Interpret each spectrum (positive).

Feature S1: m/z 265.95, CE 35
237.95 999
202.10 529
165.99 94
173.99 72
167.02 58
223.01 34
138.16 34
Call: Reads as inorganic or metal-containing ion. This scan alone may not settle the call. Retention 242 s.

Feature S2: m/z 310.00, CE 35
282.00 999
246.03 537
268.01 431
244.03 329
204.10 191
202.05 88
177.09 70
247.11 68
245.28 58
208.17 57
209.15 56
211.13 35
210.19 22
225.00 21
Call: Reads as inorganic or metal-containing ion. This scan alone may not settle the call. Retention 284 s.

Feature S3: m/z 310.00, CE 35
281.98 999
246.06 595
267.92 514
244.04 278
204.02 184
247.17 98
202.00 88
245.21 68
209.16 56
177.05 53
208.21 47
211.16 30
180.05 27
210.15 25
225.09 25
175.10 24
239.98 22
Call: Reads as inorganic or metal-containing ion. This scan alone may not settle the call. Retention 338 s.

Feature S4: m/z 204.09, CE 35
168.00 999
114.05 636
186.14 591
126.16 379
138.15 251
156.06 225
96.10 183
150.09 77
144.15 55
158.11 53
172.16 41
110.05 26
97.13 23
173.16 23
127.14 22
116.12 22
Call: Ion formula probably C8H14NO5+. The call may need more than this one scan. Retention 384 s.

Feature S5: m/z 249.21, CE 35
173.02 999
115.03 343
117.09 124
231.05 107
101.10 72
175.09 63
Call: Ion formula probably C13H29O4+. The call may need more than this one scan. Retention 389 s.

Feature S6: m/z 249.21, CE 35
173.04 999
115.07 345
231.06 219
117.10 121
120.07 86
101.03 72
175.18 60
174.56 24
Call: Ion formula probably C13H29O4+. The call may need more than this one scan. Retention 429 s.

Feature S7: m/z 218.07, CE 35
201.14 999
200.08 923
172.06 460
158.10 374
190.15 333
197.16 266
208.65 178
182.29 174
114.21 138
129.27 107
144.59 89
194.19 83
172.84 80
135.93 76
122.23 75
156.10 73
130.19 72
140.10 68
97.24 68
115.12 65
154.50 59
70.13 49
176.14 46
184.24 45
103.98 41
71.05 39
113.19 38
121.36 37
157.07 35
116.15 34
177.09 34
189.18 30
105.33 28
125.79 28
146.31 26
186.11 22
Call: Ion formula probably C8H12NO6+. The call may need more than this one scan. Retention 433 s.

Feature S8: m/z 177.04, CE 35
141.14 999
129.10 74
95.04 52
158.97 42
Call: Ion formula probably C6H9O6+. The call may need more than this one scan. Retention 435 s.

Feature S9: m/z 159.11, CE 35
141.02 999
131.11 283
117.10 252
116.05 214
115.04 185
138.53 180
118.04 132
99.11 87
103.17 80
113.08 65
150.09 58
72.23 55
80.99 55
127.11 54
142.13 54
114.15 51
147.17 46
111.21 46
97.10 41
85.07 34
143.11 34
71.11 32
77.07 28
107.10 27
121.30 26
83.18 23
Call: Ion formula probably C7H15N2O2+. The call may need more than this one scan. Retention 441 s.

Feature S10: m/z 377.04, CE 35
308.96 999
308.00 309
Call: Reads as inorganic or metal-containing ion. This scan alone may not settle the call. Retention 451 s.

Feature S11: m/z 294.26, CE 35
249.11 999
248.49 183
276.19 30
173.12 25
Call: Ion formula probably C15H36NO4+. The call may need more than this one scan. Retention 483 s.

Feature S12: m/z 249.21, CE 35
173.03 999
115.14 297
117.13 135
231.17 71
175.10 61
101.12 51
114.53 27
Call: Ion formula probably C13H29O4+. The call may need more than this one scan. Retention 487 s.

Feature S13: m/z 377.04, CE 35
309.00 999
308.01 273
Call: Reads as inorganic or metal-containing ion. This scan alone may not settle the call. Retention 496 s.

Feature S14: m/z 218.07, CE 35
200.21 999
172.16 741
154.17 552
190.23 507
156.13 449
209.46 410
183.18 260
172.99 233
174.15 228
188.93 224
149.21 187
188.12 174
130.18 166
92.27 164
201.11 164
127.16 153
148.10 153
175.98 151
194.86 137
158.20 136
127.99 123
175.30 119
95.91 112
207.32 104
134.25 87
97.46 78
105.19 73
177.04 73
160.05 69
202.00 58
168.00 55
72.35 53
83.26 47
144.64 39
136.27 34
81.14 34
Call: Ion formula probably C8H12NO6+. The call may need more than this one scan. Retention 510 s.

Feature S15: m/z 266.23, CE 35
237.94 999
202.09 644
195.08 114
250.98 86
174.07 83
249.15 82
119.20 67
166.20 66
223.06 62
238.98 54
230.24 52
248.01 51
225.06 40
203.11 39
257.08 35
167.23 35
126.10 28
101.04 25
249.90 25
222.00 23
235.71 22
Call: Ion formula probably C13H32NO4+. The call may need more than this one scan. Retention 526 s.

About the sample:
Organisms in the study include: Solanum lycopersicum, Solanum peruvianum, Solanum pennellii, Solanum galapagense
Mass spectrometer: LTQ-FT (Thermo Fisher Scientific)
Sample metadata: cultivar: Furikoma; tissue: fruit; organism: Solanum lycopersicum
Project: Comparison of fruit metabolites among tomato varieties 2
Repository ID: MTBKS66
